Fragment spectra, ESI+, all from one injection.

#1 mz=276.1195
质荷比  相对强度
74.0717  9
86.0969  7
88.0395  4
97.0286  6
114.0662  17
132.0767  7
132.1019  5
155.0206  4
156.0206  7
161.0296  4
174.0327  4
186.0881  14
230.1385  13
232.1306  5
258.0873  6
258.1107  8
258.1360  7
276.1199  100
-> Neutral losses: CO2 to 232.1306, C6H10O5 to 114.0662. Best ion formula, uncertain: C10H18N3O6+. This scan alone may not settle the call. Confidence 0.83. RT 0.4 min.

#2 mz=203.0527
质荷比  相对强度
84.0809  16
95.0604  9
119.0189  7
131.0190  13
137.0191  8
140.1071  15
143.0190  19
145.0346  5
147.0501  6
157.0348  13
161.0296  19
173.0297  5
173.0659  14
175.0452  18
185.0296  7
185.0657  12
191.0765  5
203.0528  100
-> By mass alone: 95.0604 C5H7N2+. Formula: undetermined. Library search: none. RT 0.4 min.

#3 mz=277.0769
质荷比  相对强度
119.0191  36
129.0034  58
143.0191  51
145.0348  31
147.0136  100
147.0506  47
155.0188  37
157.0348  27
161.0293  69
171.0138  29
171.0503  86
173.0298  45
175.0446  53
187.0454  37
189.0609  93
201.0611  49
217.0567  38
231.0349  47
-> Neutral losses: C2H6O to 231.0349, C2H4O2 to 217.0567, C5H8O4 to 145.0348. Formula: undetermined. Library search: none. RT 0.4 min.

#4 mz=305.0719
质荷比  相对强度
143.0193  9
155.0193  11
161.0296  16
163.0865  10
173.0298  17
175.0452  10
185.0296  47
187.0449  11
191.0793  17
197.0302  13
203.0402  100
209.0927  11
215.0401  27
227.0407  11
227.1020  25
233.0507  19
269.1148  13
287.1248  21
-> Neutral losses: C5H8O4 to 173.0298. Formula candidates: C11H18N2O4PS+ 0.09. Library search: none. RT 0.4 min.

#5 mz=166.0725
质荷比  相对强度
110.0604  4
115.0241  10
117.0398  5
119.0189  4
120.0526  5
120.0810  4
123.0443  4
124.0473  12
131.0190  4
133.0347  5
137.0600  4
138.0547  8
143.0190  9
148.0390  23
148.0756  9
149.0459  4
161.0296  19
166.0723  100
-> Neutral losses: NH3 to 149.0459. By mass alone: 149.0459 C6H5N4O+, 138.0547 C7H8NO2+, 137.0600 C8H9O2+. Formula: undetermined. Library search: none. RT 0.4 min.

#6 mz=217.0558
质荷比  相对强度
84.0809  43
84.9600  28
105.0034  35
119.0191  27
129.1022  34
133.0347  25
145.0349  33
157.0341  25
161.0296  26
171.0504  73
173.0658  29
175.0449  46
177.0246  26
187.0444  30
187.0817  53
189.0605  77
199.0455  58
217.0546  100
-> Neutral losses: H2O to 199.0455, CO to 189.0605, C2H2O to 175.0449, CH2O2 to 171.0504. Formula: undetermined. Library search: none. RT 0.4 min.

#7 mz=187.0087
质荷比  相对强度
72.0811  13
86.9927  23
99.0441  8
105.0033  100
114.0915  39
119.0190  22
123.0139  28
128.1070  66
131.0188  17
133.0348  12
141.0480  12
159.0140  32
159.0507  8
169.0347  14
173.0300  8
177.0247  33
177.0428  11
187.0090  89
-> Neutral losses: CO to 159.0140. Formula: undetermined. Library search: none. RT 0.4 min.

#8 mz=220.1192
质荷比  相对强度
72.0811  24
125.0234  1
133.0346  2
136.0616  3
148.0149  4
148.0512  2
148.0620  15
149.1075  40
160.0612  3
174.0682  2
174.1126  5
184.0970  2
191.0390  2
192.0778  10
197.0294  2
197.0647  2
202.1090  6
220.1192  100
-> Neutral losses: H2O to 202.1090. Tentatively Zeatin, CC(=CCNc1nc[nH]c2ncnc1-2)CO (C10H13N5O, [M+H]+). Confidence 0.58. RT 0.4 min.
Ranked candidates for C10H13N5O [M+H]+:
  Zeatin, CC(=CCNc1nc[nH]c2ncnc1-2)CO: 0.58
  other: 0.42

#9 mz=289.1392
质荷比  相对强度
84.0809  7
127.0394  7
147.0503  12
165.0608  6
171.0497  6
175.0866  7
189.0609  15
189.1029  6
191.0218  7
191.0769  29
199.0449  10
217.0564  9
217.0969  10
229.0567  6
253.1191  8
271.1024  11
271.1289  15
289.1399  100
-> Neutral losses: H2O to 271.1289, 2 H2O to 253.1191. Best ion formula, uncertain: C12H21N2O6+. This scan alone may not settle the call. RT 0.4 min.

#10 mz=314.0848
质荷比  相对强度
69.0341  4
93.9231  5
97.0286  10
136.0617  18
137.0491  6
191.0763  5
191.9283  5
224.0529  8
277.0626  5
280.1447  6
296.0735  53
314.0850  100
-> Neutral losses: H2O to 296.0735. Tentatively N-Fructosyl pyroglutamate, O=C(O)C1CCC(=O)N1CC1(O)OC(CO)C(O)C1O or a related isomer (C11H17NO8, [M+Na]+). Confidence 0.51. RT 0.4 min.
Ranked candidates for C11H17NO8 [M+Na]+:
  N-Fructosyl pyroglutamate, O=C(O)C1CCC(=O)N1CC1(O)OC(CO)C(O)C1O: 0.16
  O=C(O)C1CCC(=O)N1CC1(O)OCC(O)C(O)C1O: 0.08
  O=C(CN1C(=O)CCC1C(=O)O)C(O)C(O)C(O)CO: 0.05
  other: 0.71

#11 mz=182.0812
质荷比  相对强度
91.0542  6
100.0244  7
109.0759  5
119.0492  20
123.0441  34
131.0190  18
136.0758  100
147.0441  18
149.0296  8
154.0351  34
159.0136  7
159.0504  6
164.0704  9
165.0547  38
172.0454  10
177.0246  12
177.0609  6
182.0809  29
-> Neutral losses: NH3 to 165.0547, H2O + NH3 to 147.0441, CH2O2 to 136.0758. [M+H]+ of C9H11NO3, probably Tyrosine, NC(Cc1ccc(O)cc1)C(=O)O. Class: Carboxylic acids and derivatives. Confidence 0.80. RT 0.4 min.
Ranked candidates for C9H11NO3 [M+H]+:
  Tyrosine, NC(Cc1ccc(O)cc1)C(=O)O: 0.80
  other: 0.20

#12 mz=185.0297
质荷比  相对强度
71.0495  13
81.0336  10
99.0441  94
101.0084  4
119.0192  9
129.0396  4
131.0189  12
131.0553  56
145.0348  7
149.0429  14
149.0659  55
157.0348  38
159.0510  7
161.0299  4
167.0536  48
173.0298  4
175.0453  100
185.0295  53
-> Neutral losses: CO to 157.0348. Formula: undetermined. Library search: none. RT 0.4 min.

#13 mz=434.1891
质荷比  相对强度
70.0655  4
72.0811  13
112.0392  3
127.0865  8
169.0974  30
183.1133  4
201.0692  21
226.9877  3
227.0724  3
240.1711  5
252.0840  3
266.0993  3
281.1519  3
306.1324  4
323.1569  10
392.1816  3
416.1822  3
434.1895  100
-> Ion C17H32N5O4S2+, likely [M+H]+ of C17H31N5O4S2; structure open. Confidence 0.82. RT 0.4 min.

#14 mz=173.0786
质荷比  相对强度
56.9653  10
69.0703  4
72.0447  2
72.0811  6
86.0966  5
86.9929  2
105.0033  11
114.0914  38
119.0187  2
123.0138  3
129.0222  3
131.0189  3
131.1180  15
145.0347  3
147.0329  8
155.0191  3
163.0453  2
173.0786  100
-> Formula: undetermined. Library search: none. RT 0.4 min.

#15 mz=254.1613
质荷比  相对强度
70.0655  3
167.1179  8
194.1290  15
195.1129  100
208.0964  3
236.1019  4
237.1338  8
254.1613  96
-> Tentatively Verpacamide A, NC(N)=NCCCC1NC(=O)C2CCCN2C1=O or a related isomer (C11H19N5O2, [M+H]+). Class: Carboxylic acids and derivatives. Confidence 0.60. RT 0.4 min.
Ranked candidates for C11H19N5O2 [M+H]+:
  Verpacamide A, NC(N)=NCCCC1NC(=O)C2CCCN2C1=O: 0.60
  other: 0.40

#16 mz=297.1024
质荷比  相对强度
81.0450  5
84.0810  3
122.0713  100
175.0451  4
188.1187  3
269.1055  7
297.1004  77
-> Best ion formula, uncertain: C12H17N4O3S+. Confidence 0.78. RT 0.4 min.

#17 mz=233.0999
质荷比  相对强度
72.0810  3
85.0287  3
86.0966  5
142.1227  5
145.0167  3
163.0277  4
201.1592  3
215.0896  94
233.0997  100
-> Neutral losses: H2O to 215.0896. Best ion formula, uncertain: C8H18NaO6+. This scan alone may not settle the call. Confidence 0.82. RT 0.4 min.

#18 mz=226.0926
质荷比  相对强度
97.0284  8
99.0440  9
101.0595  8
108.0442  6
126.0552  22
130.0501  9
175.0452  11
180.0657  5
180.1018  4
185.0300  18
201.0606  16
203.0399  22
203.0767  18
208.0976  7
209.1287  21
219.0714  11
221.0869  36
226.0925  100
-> Formula: undetermined. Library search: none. RT 0.5 min.

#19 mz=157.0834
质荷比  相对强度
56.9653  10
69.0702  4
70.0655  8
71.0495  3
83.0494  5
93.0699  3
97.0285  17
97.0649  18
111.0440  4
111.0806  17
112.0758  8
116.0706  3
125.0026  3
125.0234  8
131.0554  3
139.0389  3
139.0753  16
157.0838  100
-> By mass alone: 112.0758 C6H10NO+, 97.0285 C5H5O2+, 83.0494 C5H7O+. Formula: undetermined. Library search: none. RT 0.5 min.

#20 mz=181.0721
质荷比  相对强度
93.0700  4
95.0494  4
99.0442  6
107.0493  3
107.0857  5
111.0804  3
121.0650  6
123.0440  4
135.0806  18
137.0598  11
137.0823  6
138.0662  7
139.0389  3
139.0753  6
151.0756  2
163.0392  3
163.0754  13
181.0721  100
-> Neutral losses: HNCO to 138.0662, CO2 to 137.0823. Ion C7H9N4O2+, likely [M+H]+ of C7H8N4O2; structure open. RT 0.6 min.

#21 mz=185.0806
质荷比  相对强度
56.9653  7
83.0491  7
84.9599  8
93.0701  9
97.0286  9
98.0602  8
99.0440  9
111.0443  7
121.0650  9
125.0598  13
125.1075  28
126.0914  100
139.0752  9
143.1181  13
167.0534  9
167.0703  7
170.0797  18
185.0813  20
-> Neutral losses: C2H4O2 to 125.0598. Composition C9H13O4+; not identified further. Much of the strong signal is not assigned to this ion. RT 0.6 min.

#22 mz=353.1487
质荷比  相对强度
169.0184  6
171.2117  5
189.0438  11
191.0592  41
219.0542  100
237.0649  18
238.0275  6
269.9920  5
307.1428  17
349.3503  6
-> Neutral losses: CH2O2 to 307.1428. Formula candidates: C12H25N4O6S+ 0.58; C16H27NaO5P+ 0.11. Top candidate: [M+H]+ of C12H24N4O6S. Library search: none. RT 0.6 min.

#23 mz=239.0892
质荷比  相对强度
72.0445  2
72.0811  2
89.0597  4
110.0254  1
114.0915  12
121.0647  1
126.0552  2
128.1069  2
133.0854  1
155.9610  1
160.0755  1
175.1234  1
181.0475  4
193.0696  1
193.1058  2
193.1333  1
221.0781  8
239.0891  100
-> Neutral losses: H2O to 221.0781. Composition C10H16NaO5+; not identified further. This scan alone may not settle the call. RT 0.6 min.

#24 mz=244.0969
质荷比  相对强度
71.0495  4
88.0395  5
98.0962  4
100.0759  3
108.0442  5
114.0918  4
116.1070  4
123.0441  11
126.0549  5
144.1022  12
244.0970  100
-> Best ion formula, uncertain: C14H14NO3+. This scan alone may not settle the call. Confidence 0.73. RT 0.6 min.
Ranked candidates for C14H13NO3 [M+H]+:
  N-[(3,4-dihydroxyphenyl)methyl]benzamide, O=C(NCc1ccc(O)c(O)c1)c1ccccc1: 0.05
  4-{(E)-[(2-methoxyphenyl)imino]methyl}benzene-1,3-diol, COc1ccccc1N=Cc1ccc(O)cc1O: 0.05
  other: 0.90

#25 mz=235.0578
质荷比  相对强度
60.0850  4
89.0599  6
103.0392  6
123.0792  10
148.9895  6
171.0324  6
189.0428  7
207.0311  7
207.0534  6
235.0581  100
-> Composition C10H12NaO5+; not identified further. Another ion of the same compound would help confirm this. RT 0.7 min.

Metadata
Organism or sample type: Homo sapiens
Instrument: Q Exactive
Preparation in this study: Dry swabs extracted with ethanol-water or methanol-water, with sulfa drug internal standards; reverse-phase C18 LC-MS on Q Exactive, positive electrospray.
Extract: ethanol-water (9:1)
Material: feces swab
Time: day 9
Clinical group: Staphylococcus aureus device infection
Method: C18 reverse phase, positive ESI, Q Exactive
Treatment: bacteriophage therapy with antibiotics
Title: Bacteriophage
